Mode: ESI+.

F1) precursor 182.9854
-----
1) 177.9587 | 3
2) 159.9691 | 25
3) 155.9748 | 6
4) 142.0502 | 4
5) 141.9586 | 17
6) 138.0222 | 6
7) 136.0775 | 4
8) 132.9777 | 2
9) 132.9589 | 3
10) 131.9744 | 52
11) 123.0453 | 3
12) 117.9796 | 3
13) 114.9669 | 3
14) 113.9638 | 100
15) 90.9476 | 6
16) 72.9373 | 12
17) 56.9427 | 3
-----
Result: Reads as inorganic or metal-containing ion. Retention time: 0.3 min.

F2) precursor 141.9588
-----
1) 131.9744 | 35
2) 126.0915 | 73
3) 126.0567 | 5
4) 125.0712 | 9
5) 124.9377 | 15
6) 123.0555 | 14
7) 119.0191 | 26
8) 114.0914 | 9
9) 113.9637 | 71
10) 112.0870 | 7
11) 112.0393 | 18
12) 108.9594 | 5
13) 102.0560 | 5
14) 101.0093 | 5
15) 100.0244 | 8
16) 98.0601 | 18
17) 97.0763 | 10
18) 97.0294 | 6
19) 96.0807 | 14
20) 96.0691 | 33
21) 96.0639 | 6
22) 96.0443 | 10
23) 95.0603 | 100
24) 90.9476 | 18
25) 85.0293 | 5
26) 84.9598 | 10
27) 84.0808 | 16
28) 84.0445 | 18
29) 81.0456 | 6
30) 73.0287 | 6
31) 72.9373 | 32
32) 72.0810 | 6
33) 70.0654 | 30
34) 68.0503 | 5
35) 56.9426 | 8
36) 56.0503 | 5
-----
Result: Likely iron adduct ion: FeC3H4NO2+. A better scan would help confirm this. Retention time: 0.3 min.

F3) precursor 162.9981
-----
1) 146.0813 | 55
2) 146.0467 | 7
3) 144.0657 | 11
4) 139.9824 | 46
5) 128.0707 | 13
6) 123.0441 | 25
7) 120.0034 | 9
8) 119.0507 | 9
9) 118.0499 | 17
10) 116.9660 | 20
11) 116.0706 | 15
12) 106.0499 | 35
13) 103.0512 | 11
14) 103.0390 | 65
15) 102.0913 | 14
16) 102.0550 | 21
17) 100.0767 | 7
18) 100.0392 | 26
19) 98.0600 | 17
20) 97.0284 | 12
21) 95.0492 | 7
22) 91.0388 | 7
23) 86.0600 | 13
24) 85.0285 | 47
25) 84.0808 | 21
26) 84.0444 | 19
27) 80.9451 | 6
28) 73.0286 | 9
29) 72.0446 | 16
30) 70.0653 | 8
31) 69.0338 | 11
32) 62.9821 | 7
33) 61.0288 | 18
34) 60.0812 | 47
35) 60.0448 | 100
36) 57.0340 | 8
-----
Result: Reads as inorganic or metal-containing ion. A better scan would help confirm this. Retention time: 0.3 min.

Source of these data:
Source: Mus musculus
Instrument: Q-Exactive
Preparation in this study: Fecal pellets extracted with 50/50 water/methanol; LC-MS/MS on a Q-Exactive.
Time: collection 15
Genotype: LDLR knockout
Setting: On counter
Latitude and longitude as deposited: 32.84 N, 117.26 W
Medium: high-fat diet
Extract: 50/50 water/methanol
Cage: 3
Treatment: room air control
Dose: 8 weeks
Material: feces
Title: Mouse Fecal Metabolites
Keywords: Mouse, Fecal, Feces
Accession: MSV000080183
